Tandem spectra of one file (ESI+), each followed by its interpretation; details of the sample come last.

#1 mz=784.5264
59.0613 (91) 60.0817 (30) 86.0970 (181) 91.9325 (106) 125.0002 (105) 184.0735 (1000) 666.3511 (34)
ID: Small ions: 86.0970 C5H12N+, 59.0613 C2H7N2+. RT = 8.1 min

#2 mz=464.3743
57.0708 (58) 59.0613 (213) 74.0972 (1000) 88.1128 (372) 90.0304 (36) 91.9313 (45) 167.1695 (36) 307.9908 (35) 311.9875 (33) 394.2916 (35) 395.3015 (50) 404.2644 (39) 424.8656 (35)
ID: Ion formula probably C28H50NO4+. A better scan would help confirm this. RT = 8.3 min.
Fragment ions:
- m/z 88.1128 C5H14N+
- m/z 74.0972 C4H12N+
- m/z 57.0708 C4H9+

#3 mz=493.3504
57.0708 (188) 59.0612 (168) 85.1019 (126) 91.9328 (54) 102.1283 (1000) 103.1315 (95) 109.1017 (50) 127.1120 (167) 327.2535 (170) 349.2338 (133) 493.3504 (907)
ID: Ion formula C27H50NaO6+; adduct and structure open. RT = 8.4 min

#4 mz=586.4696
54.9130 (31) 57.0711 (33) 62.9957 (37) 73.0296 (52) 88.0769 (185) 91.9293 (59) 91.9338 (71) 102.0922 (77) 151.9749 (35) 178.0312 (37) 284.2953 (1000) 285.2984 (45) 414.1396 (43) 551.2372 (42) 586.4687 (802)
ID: Small ions: 88.0769 C4H10NO+, 73.0296 C3H5O2+. Tentative formulas, best first: C33H64NO7+, score 0.23. RT = 8.4 min

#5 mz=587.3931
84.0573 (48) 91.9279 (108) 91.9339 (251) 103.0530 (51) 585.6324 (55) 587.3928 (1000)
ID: Ion formula probably C33H56NaO7+. This ion alone may not settle the call. RT = 8.2 min

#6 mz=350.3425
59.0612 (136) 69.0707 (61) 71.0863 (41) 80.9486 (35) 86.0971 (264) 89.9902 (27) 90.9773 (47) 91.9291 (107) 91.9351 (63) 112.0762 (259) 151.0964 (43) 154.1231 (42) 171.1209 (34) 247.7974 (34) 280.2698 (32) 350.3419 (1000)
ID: Likely formula C23H43NO ([M+H]+, ion C23H44NO+). RT = 8.2 min.
Fragment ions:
- m/z 350.3419 C23H44NO+ precursor
- m/z 154.1231 C9H16NO+
- m/z 112.0762 C6H10NO+
- m/z 86.0971 C5H12N+
- m/z 71.0863 C5H11+
- m/z 69.0707 C5H9+

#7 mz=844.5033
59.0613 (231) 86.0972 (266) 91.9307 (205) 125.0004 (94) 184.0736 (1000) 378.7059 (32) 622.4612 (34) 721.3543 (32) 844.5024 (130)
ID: Small ions: 86.0972 C5H12N+, 59.0613 C2H7N2+. RT = 8.4 min

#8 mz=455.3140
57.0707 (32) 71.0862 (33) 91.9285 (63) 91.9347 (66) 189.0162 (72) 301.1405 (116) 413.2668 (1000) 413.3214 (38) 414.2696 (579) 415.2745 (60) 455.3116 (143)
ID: Ion formula probably C27H44NaO4+. RT = 8.3 min.
Fragment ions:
- m/z 455.3116 C27H44NaO4+ precursor
- m/z 413.2668 C24H38NaO4+ loss of C3H6
- m/z 301.1405 C16H22NaO4+
- m/z 189.0162 C8H6NaO4+
Chance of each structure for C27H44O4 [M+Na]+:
- 1-O-hexadecyl 2-O-propan-2-yl benzene-1,2-dicarboxylate, CCCCCCCCCCCCCCCCOC(=O)c1ccccc1C(=O)OC(C)C (29%)
- something else (71%)

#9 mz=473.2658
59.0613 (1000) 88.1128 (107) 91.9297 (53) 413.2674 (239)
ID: Small ions: 88.1128 C5H14N+, 59.0613 C2H7N2+. Tentative formulas, best first: C26H37N2O6+, score 0.11. RT = 8.4 min

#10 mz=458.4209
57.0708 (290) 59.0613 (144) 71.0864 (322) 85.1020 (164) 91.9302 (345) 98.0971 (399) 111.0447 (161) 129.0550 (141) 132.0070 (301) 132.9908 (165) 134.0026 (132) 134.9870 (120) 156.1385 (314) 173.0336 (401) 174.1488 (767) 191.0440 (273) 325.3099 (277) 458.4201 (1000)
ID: Ion formula probably C27H56NO4+. A better scan would help confirm this. RT = 8.4 min.
Fragment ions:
- m/z 458.4201 C27H56NO4+ precursor
- m/z 325.3099 C21H41O2+
- m/z 174.1488 C9H20NO2+
- m/z 156.1385 C9H18NO+
- m/z 129.0550 C6H9O3+
- m/z 111.0447 C6H7O2+
- m/z 98.0971 C6H12N+
- m/z 85.1020 C6H13+
- m/z 71.0864 C5H11+
- m/z 57.0708 C4H9+

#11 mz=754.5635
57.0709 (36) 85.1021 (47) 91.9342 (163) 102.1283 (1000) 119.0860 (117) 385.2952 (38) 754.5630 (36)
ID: Small ions: 119.0860 C9H11+, 102.1283 C6H16N+. Tentative formulas, best first: C46H76NO7+, score 0.20. RT = 8.4 min

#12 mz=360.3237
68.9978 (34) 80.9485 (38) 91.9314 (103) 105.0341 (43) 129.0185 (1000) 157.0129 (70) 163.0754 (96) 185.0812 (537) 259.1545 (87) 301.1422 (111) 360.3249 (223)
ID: Ion formula C22H43NNaO+; adduct and structure open. This ion alone may not settle the call. RT = 8.2 min

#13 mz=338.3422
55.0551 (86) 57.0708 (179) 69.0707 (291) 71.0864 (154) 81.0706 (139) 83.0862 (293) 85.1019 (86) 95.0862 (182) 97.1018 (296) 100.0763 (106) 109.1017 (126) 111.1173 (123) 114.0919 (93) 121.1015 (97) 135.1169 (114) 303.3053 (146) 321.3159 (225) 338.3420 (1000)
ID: Likely formula C22H43NO ([M+H]+, ion C22H44NO+). Class: Fatty Acyls. RT = 8.3 min.
Fragment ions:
- m/z 338.3420 C22H44NO+ precursor
- m/z 321.3159 C22H41O+ loss of NH3
- m/z 303.3053 C22H39+ loss of H2O + NH3
- m/z 135.1169 C10H15+
- m/z 121.1015 C9H13+
- m/z 114.0919 C6H12NO+
- m/z 111.1173 C8H15+
- m/z 109.1017 C8H13+
- m/z 100.0763 C5H10NO+
- m/z 97.1018 C7H13+
- m/z 95.0862 C7H11+
- m/z 85.1019 C6H13+
- m/z 83.0862 C6H11+
- m/z 81.0706 C6H9+
- m/z 71.0864 C5H11+
- m/z 69.0707 C5H9+
- m/z 57.0708 C4H9+
- m/z 55.0551 C4H7+

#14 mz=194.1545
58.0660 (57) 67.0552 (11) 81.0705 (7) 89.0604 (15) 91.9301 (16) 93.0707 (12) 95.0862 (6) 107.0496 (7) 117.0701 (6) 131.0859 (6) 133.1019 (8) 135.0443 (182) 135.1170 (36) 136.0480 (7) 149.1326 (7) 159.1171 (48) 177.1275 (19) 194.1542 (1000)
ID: Likely formula C12H19NO ([M+H]+, ion C12H20NO+). RT = 8.3 min

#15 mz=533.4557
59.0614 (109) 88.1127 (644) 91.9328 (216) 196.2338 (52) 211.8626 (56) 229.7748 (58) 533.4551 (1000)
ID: Ion formula C32H62NaO4+; adduct and structure open. This ion alone may not settle the call. RT = 8.1 min

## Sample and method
Species: Homo sapiens
Mass spectrometer: Q-Exactive
Preparation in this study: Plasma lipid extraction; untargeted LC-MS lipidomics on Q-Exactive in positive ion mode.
Clinical group: early-stage lung cancer
Material: plasma
Method: positive mode LC-MS, Q-Exactive
Data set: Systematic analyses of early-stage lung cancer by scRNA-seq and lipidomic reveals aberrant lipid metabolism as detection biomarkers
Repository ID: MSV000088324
